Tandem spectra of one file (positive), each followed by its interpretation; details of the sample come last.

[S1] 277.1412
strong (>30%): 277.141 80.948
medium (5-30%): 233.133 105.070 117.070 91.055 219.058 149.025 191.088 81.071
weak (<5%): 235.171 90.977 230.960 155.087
The ion is C14H22NaO4+. Another ion of the same compound would help confirm this. RT 4.2 min.

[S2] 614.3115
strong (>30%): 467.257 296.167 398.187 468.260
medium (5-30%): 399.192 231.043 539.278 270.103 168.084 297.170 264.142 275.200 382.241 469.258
Ion C29H48N3O9S+, likely [M+H]+ of C29H47N3O9S; structure open. Class: Carboxylic acids and derivatives. Another ion of the same compound would help confirm this. RT 4.3 min.

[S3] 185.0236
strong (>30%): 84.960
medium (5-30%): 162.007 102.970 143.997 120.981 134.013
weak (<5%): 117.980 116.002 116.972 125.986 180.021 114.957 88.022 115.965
Reads as calcium adduct ion (CaC5H9N2O3+). RT 4.2 min.

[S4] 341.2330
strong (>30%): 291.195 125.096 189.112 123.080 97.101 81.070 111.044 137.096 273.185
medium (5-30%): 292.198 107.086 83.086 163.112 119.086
A weak lead: FA 18:3;O3 methyl ester, C19H32O5, [M+H]+. RT 4.4 min.

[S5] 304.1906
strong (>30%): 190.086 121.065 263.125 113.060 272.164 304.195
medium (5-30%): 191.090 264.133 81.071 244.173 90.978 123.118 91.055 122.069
Fragment formulas: 190.086 C11H12NO2+, 121.065 C8H9O+, 113.060 C6H9O2+. Ion formula probably C18H26NO3+. RT 4.2 min.

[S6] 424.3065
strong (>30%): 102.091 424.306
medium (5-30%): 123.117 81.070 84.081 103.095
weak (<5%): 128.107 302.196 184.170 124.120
Fragments: 128.107 C7H14NO+, 102.091 C5H12NO+, 84.081 C5H10N+, 81.070 C6H9+. Ion C24H42NO5+, likely [M+H]+ of C24H41NO5; structure open. RT 4.1 min.

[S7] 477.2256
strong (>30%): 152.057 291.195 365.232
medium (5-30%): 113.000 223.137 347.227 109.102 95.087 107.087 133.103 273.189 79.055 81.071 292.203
Ion formula probably C24H33N2O8+. The call may need more than this one scan. RT 4.1 min.

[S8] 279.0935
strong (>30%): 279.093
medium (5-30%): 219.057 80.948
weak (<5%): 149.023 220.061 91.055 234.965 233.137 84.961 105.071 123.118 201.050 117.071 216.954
Ion formula probably C18H16OP+. RT 4.1 min.

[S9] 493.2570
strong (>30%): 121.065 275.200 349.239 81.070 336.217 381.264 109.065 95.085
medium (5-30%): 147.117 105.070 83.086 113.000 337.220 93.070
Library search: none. No confident formula. Fragments with one fitting formula: 147.117 C11H15+, 105.070 C8H9+, 95.085 C7H11+, 93.070 C7H9+, 83.086 C6H11+, 81.070 C6H9+. RT 4.3 min.

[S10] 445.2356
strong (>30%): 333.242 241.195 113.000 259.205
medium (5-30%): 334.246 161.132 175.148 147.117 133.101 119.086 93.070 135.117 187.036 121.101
Ion C22H38O7P+, likely [M+H]+ of C22H37O7P; structure open. RT 4.3 min.
Candidates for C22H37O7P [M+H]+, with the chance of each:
  0.08 CCC=CCC=CCC=CCC=CCCCCC(=O)OCC(O)COP(=O)(O)OC (in silico)
  0.03 CCC=CCC=CCC=CCC=CCCCCC(=O)OC(CO)COP(=O)(O)OC (in silico)
  0.89 none of these

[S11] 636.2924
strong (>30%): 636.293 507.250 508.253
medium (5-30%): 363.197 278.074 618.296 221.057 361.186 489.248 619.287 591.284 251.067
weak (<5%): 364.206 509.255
Ion C29H47N3NaO9S+, likely [M+Na]+ of C29H47N3O9S; structure open. Class: Carboxylic acids and derivatives. RT 4.3 min.

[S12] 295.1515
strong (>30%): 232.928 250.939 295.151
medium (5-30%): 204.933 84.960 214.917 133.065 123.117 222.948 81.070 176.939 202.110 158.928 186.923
Ion C14H24NaO5+, likely [M+Na]+ of C14H24O5; structure open. Much of the strong signal is not assigned to this ion. RT 4.4 min.

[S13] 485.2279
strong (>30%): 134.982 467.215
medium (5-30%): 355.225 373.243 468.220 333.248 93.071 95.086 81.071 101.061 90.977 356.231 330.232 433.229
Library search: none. No confident formula. Fragments with one fitting formula: 101.061 C5H9O2+, 95.086 C7H11+, 81.071 C6H9+. RT 4.3 min.

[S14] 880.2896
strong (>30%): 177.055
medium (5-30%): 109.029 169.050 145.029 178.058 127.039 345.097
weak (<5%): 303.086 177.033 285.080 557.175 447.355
Fragments: 177.055 C10H9O3+, 169.050 C8H9O4+, 109.029 C6H5O2+. [M+NH4]+ of C40H46O21; a weak lead is COc1cc(C=CC(=O)OCC2OC(COC(C)=O)(OC3OC(COC(C)=O)C(O)C(OC(C)=O)C3OC(C)=O)C(OC(=O)C=Cc3ccc(O)c(OC)c3)C2O)ccc1O or something close to it. Class: Carboxylic acids and derivatives. RT 4.2 min.
Candidates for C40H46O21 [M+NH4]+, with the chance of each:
  0.30 COc1cc(C=CC(=O)OCC2OC(COC(C)=O)(OC3OC(COC(C)=O)C(OC(C)=O)C(O)C3OC(C)=O)C(OC(=O)C=Cc3ccc(O)c(OC)c3)C2O)ccc1O
  0.19 COc1cc(C=CC(=O)OCC2OC(COC(C)=O)(OC3OC(COC(C)=O)C(O)C(OC(C)=O)C3OC(C)=O)C(OC(=O)C=Cc3ccc(O)c(OC)c3)C2O)ccc1O
  0.09 COc1cc(C=CC(=O)OCC2OC(COC(C)=O)(OC3OC(COC(C)=O)C(OC(C)=O)C(OC(C)=O)C3O)C(OC(=O)C=Cc3ccc(O)c(OC)c3)C2O)ccc1O
  0.42 none of these

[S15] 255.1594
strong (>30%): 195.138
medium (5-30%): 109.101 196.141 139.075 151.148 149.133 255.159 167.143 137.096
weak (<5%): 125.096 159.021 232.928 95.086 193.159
Main product ions: 195.138 C12H19O2+, 151.148 C11H19+, 139.075 C8H11O2+, 109.101 C8H13+. Ion C14H23O4+, likely [M+H]+ of C14H22O4; structure open. RT 4.1 min.

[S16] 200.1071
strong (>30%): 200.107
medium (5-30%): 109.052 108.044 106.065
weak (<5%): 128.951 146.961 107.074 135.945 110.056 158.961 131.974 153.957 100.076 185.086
Peaks explained: 108.044 C6H6NO+, 106.065 C7H8N+, 100.076 C5H10NO+. Ion C13H14NO+, likely [M+H]+ of C13H13NO; structure open. RT 4.3 min.
Candidates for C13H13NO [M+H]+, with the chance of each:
  0.16 p-(p-Toluidino)phenol, Cc1ccc(Nc2ccc(O)cc2)cc1
  0.03 4-(2-methylanilino)phenol, Cc1ccccc1Nc1ccc(O)cc1
  0.81 none of these

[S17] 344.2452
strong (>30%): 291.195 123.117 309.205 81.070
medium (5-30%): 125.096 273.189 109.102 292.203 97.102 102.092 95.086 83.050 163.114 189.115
Ion C18H34NO5+, likely [M+NH4]+ of C18H30O5; structure open. RT 4.3 min.

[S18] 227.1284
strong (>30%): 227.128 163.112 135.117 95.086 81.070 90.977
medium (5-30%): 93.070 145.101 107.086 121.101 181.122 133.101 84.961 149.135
Peaks explained: 163.112 C11H15O+, 135.117 C10H15+, 95.086 C7H11+. Ion C12H19O4+, likely [M+H]+ of C12H18O4; structure open. RT 4.2 min.

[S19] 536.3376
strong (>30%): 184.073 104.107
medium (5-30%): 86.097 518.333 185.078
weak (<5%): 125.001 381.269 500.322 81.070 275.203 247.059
A weak lead: LPC 18:2;O, C26H50NO8P, [M+H]+. RT 4.3 min.

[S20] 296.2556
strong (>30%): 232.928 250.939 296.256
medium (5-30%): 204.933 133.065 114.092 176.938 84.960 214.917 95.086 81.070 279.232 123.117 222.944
The ion is C16H35NNaO2+. Another ion of the same compound would help confirm this. Much of the strong signal is not assigned to this ion. RT 4.4 min.

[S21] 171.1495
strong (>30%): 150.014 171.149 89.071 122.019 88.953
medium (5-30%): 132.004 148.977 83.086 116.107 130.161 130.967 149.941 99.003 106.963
Ion formula probably C9H19N2O+. May be an in-source fragment. Much of the strong signal is not assigned to this ion. RT 4.1 min.

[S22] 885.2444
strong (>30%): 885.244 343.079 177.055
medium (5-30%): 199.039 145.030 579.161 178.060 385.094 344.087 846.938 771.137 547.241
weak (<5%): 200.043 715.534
Fragments: 343.079 C16H16NaO7+, 177.055 C10H9O3+. [M+Na]+ of C40H46O21; a weak lead is COc1cc(C=CC(=O)OCC2OC(COC(C)=O)(OC3OC(COC(C)=O)C(O)C(OC(C)=O)C3OC(C)=O)C(OC(=O)C=Cc3ccc(O)c(OC)c3)C2O)ccc1O or something close to it. Class: Carboxylic acids and derivatives. RT 4.2 min.
Candidates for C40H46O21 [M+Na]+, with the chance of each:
  0.30 COc1cc(C=CC(=O)OCC2OC(COC(C)=O)(OC3OC(COC(C)=O)C(OC(C)=O)C(O)C3OC(C)=O)C(OC(=O)C=Cc3ccc(O)c(OC)c3)C2O)ccc1O
  0.19 COc1cc(C=CC(=O)OCC2OC(COC(C)=O)(OC3OC(COC(C)=O)C(O)C(OC(C)=O)C3OC(C)=O)C(OC(=O)C=Cc3ccc(O)c(OC)c3)C2O)ccc1O
  0.12 COc1cc(C=CC(=O)OCC2OC(COC(C)=O)(OC3OC(COC(C)=O)C(OC(C)=O)C(OC(C)=O)C3O)C(OC(=O)C=Cc3ccc(O)c(OC)c3)C2O)ccc1O
  0.06 COc1cc(C=CC(=O)OCC2OC(CO)(OC3OC(COC(C)=O)C(OC(C)=O)C(OC(C)=O)C3OC(C)=O)C(OC(=O)C=Cc3ccc(O)c(OC)c3)C2O)ccc1O
  0.33 none of these

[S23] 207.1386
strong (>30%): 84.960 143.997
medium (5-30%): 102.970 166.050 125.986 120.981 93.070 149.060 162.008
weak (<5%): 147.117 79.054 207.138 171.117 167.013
The ion is C13H19O2+. This scan alone may not settle the call. Much of the strong signal is not assigned to this ion. RT 4.3 min.

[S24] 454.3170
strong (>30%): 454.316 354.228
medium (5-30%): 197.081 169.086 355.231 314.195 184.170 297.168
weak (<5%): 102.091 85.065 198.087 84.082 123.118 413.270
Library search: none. Ranked ion formulas (unconfirmed): C25H44NO6+ (71% of fragment height). Under C25H44NO6+: assigned ions: 354.228 C19H32NO5+, 197.081 C10H13O4+, 169.086 C9H13O3+. RT 4.2 min.

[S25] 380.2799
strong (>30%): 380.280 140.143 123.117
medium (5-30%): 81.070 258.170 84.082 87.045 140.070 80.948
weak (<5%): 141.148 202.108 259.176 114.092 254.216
Ion formula probably C22H38NO4+. RT 4.2 min.

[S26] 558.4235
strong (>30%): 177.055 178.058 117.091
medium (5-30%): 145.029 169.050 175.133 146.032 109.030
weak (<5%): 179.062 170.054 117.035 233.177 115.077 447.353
Tentatively PPG (9), CC(O)COC(C)COC(C)COC(C)COC(C)COC(C)COC(C)COC(C)COC(C)CO (C27H56O10, [M+NH4]+). RT 4.1 min.
Candidates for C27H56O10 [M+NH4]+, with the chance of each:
  0.53 PPG (9), CC(O)COC(C)COC(C)COC(C)COC(C)COC(C)COC(C)COC(C)COC(C)CO
  0.47 none of these

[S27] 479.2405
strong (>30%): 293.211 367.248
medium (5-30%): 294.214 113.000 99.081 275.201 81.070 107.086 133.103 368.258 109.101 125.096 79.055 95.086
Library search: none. No confident formula. Fragments with one fitting formula: 109.101 C8H13+, 107.086 C8H11+, 95.086 C7H11+, 81.070 C6H9+, 79.055 C6H7+. RT 4.3 min.

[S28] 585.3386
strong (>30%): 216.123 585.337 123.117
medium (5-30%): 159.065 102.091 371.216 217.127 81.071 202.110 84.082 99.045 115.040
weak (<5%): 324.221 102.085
Ion formula probably C29H49N2O10+. RT 4.4 min.

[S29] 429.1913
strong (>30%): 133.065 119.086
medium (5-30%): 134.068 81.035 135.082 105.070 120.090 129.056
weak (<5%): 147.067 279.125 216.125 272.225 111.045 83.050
Main product ions: 133.065 C9H9O+, 119.086 C9H11+, 105.070 C8H9+, 81.035 C5H5O+. Ion formula probably C24H29O7+. RT 4.4 min.

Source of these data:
Source: Zea mays
Instrument: Q-Exactive
Preparation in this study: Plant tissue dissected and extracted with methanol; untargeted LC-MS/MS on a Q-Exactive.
Sample: material: corn plant tissue; treatment: untreated control; extract: methanol
Study: Corn-Bacillus Interaction V
Accession: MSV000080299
